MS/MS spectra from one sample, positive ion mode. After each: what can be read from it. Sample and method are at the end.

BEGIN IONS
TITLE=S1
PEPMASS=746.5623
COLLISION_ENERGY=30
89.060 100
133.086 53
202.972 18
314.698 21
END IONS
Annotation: Tentatively CCCCCCCCCCCCCOCCOCCOCCOCCOCCOCCOCCOCCOCCOCCOCCOCCO or a related isomer (C37H76O13, [M+NH4]+). Estimated probability 0.51. Retention time: 21.4 min.
Structure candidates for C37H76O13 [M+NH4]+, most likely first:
- CCCCCCCCCCCCCOCCOCCOCCOCCOCCOCCOCCOCCOCCOCCOCCOCCO (0.28)
- something else (0.72)
Annotated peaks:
- 133.086: C6H13O3+
- 89.060: C4H9O2+

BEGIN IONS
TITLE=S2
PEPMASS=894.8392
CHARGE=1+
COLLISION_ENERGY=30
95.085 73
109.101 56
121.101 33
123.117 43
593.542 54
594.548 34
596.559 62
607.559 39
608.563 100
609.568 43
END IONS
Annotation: Composition C56H110NO6+; not identified further. The selected precursor is its M+2 isotope peak. Estimated probability 0.96. Retention time: 21.4 min.

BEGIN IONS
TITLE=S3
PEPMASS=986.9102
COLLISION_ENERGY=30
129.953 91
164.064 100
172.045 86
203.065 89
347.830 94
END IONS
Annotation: Tentative composition C63H120NO6+. Much of the strong signal is not assigned to this ion. Retention time: 21.4 min.

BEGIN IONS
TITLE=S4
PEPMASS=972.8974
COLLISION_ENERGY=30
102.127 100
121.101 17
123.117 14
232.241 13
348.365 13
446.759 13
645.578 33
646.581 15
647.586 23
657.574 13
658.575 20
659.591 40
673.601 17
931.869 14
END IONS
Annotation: Tentative composition C62H118NO6+. Class: Glycerolipids. Estimated probability 0.80. Retention time: 21.4 min.
Annotated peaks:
- 931.869: C60H115O6+ loss of C2H3N
- 658.575: C42H76NO4+
- 645.578: C42H77O4+
- 123.117: C9H15+
- 121.101: C9H13+

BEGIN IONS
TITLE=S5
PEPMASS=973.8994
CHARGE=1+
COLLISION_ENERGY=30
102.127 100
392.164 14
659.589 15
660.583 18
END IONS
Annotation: Tentative composition C62H118NO6+. The selected precursor is its M+1 isotope peak. Estimated probability 0.88. Retention time: 21.4 min.

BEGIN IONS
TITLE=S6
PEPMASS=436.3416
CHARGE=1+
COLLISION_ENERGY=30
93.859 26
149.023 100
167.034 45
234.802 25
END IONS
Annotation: Tentative composition C26H46NO4+. Class: Benzene and substituted derivatives. Estimated probability 0.89. Retention time: 21.4 min.
Structure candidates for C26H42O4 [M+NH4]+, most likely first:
- Dinonyl phthalate, CCCCCCCCCOC(=O)c1ccccc1C(=O)OCCCCCCCCC (0.17)
- 2-octadecoxycarbonylbenzoic acid, CCCCCCCCCCCCCCCCCCOC(=O)c1ccccc1C(=O)O (0.05)
- Octyl decyl phthalate, CCCCCCCCCCOC(=O)c1ccccc1C(=O)OCCCCCCCC (0.04)
- CCCCCCCCCCCOC(=O)c1ccccc1C(=O)OC(C)CCC(C)C (0.03)
- something else (0.71)
Annotated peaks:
- 167.034: C8H7O4+
- 149.023: C8H5O3+

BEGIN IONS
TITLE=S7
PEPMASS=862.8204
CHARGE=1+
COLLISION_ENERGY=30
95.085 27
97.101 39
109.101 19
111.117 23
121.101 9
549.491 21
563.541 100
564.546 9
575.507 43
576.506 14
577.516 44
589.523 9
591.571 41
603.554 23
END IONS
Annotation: Composition C55H108NO5+; not identified further. Retention time: 21.4 min.

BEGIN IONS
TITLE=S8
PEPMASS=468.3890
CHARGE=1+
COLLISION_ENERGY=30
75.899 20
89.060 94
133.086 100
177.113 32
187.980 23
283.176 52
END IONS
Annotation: Ion C24H54NO7+, likely [M+NH4]+ of C24H50O7; structure open. Class: Organooxygen compounds. Estimated probability 0.88. Retention time: 21.4 min.
Structure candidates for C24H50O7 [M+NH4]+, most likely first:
- Hexaethylene glycol monododecyl ether, CCCCCCCCCCCCOCCOCCOCCOCCOCCOCCO (0.15)
- CCCCCCCCCCC(C)OCCOCCOCCOCCOCCOCCO (in silico) (0.05)
- CCCCCCCC(CCCC)OCCOCCOCCOCCOCCOCCO (0.04)
- something else (0.76)

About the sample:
Organism or sample type: Caenorhabditis elegans
MS platform: Thermo Orbitrap ID-X Tribrid
Sample metadata: genotype: wild type; medium: NGM plates with OP50, 51 mM NaCl; material: whole worms (day 1 adults); method: positive mode lipidomics, C18; time: day 1 adult; chromatography: Reversed phase; Thermo Accucore Vanquish C18+ UHPLC (100 x 2.1mm, 1.5um)
Project: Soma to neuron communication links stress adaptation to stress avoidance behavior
